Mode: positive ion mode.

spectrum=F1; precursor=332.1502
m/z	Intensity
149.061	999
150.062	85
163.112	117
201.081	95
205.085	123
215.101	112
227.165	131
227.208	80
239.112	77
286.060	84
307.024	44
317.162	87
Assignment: Tentative composition C18H22NO5+. This scan alone may not settle the call. Some main peaks are unassigned, so the spectrum may be mixed. Retention time: 1.2 min.

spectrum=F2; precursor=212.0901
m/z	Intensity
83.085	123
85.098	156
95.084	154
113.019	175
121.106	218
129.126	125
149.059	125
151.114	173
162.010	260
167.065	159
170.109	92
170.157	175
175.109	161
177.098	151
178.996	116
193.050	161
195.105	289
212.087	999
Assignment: Tentative composition C8H15NNaO4+. This scan alone may not settle the call. Some main peaks are unassigned, so the spectrum may be mixed. Retention time: 1.9 min.

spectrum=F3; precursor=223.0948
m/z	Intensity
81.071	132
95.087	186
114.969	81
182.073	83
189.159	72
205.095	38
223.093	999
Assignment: Tentative composition C10H16NaO4+. This scan alone may not settle the call. Retention time: 1.7 min.

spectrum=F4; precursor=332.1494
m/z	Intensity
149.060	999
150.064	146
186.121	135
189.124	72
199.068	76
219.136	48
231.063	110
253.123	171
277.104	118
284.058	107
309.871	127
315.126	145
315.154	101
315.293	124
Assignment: Tentative composition C18H22NO5+. (p = 0.82). Retention time: 1.7 min.
Assigned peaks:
m/z 149.060 C9H9O2+ loss of C9H13NO3
m/z 219.136 C14H19O2+ loss of C4H3NO3
m/z 231.063 C13H11O4+ loss of C5H11NO
m/z 253.123 C17H17O2+ loss of CH5NO3
m/z 277.104 C15H17O5+ loss of C3H5N

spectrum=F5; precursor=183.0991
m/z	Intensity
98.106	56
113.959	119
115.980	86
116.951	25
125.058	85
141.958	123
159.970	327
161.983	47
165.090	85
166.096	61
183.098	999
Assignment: Reads as inorganic or metal-containing ion. This scan alone may not settle the call. (p = 0.73). Retention time: 1.3 min.

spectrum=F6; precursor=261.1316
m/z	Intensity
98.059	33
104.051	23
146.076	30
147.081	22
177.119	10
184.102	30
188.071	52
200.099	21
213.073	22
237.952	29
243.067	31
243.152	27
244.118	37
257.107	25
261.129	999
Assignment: Tentative composition C10H22NaO6+. Another ion of the same compound would help confirm this. Retention time: 1.8 min.

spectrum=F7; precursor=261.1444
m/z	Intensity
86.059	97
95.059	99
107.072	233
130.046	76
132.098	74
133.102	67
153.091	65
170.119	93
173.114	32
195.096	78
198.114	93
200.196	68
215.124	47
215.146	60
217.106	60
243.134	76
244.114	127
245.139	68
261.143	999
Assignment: Likely formula C11H20N2O5 ([M+H]+, ion C11H21N2O5+). This scan alone may not settle the call. (p = 0.86). Retention time: 1.5 min.
Assigned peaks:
m/z 86.059 C4H8NO+ loss of C7H13NO4
m/z 95.059 C5H7N2+ loss of C6H14O5
m/z 133.102 C10H13+ loss of CH8N2O5
m/z 153.091 C9H13O2+ loss of C2H8N2O3
m/z 195.096 C6H15N2O5+ loss of C5H6
m/z 217.106 C10H17O5+ loss of CH4N2
m/z 243.134 C11H19N2O4+ loss of H2O
m/z 261.143 C11H21N2O5+ precursor
Possible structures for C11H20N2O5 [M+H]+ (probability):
gamma-Glu-Ile, CCC(C)C(NC(=O)CCC(N)C(=O)O)C(=O)O (0.29)
2-[[(4S)-4-amino-4-carboxybutanoyl]amino]hexanoic acid, CCCCC(NC(=O)CCC(N)C(=O)O)C(=O)O (0.19)
gamma-Glutamylleucine, CC(C)CC(NC(=O)CCC(N)C(=O)O)C(=O)O (0.12)
none of these (0.40)

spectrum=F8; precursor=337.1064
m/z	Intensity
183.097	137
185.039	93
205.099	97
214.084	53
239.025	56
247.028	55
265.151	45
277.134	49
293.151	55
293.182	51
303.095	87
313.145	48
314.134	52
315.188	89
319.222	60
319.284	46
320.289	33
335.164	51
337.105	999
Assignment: Tentative composition C18H18NaO5+. Another ion of the same compound would help confirm this. Retention time: 1.4 min.

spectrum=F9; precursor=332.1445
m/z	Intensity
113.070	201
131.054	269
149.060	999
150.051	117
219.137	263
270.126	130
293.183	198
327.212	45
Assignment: Tentative composition C19H20F2NO2+. (p = 0.68). Retention time: 1.6 min.
Assigned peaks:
m/z 149.060 C9H9O2+ loss of C10H11F2N
m/z 219.137 C14H19O2+ loss of C5HF2N
Possible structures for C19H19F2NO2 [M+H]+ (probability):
Fc1ccc(F)c(C2CCCN2Cc2ccc3c(c2)OCCO3)c1 (0.14)
Fc1ccc(CN(Cc2ccc3c(c2)OCCO3)C2CC2)c(F)c1 (0.06)
none of these (0.80)

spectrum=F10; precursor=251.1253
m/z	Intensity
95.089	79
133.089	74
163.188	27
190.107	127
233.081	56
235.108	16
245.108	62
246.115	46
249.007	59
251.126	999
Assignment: Tentative composition C12H20NaO4+. This scan alone may not settle the call. Retention time: 1.8 min.

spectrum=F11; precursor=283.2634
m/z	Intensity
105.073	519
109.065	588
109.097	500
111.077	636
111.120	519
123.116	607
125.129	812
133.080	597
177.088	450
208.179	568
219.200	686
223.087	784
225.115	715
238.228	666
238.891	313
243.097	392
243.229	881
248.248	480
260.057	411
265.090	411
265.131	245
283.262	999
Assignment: Tentative composition C18H35O2+. Retention time: 1.9 min.

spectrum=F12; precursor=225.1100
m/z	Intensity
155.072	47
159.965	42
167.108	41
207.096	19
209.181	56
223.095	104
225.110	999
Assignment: Tentative composition C10H18NaO4+. This scan alone may not settle the call. Retention time: 1.8 min.

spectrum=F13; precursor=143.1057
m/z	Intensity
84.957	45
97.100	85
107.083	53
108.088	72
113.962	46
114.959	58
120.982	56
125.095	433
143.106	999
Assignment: Likely formula C8H14O2 ([M+H]+, ion C8H15O2+). This scan alone may not settle the call. (p = 0.78). Retention time: 1.5 min.
Assigned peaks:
m/z 97.100 C7H13+ loss of CH2O2
m/z 125.095 C8H13O+ loss of H2O
m/z 143.106 C8H15O2+ precursor
Possible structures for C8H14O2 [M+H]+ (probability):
CCCC1CCCC(=O)O1 (0.13)
Octane-2,3-dione, CCCCCC(=O)C(C)=O (0.03)
gamma-Octanolactone, CCCCC1CCC(=O)O1 (0.03)
none of these (0.81)

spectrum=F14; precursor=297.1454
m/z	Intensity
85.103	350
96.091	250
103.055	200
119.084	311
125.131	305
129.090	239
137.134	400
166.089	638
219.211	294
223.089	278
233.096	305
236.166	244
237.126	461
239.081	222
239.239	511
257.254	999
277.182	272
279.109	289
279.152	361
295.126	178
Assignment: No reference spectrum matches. No confident formula. By mass alone: 137.134 C10H17+, 125.131 C9H17+, 103.055 C8H7+. Retention time: 1.8 min.

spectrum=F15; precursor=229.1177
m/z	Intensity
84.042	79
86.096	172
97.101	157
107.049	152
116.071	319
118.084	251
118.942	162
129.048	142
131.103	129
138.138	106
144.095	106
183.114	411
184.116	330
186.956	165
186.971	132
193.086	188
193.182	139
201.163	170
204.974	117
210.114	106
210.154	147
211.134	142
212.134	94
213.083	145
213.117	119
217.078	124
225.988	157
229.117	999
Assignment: Tentative composition C10H17N2O4+. Retention time: 1.6 min.

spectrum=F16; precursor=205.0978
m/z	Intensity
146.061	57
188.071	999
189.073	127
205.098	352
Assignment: [M+H]+ of C11H12N2O2, probably Tryptophan, NC(Cc1c[nH]c2ccccc12)C(=O)O. (p = 0.78). Retention time: 1.4 min.
Assigned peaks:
m/z 188.071 C11H10NO2+ loss of NH3
m/z 205.098 C11H13N2O2+ precursor
Possible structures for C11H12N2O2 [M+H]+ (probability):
Tryptophan, NC(Cc1c[nH]c2ccccc12)C(=O)O (0.78)
none of these (0.22)

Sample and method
Sample origin: Homo sapiens
Instrument: maXis
Preparation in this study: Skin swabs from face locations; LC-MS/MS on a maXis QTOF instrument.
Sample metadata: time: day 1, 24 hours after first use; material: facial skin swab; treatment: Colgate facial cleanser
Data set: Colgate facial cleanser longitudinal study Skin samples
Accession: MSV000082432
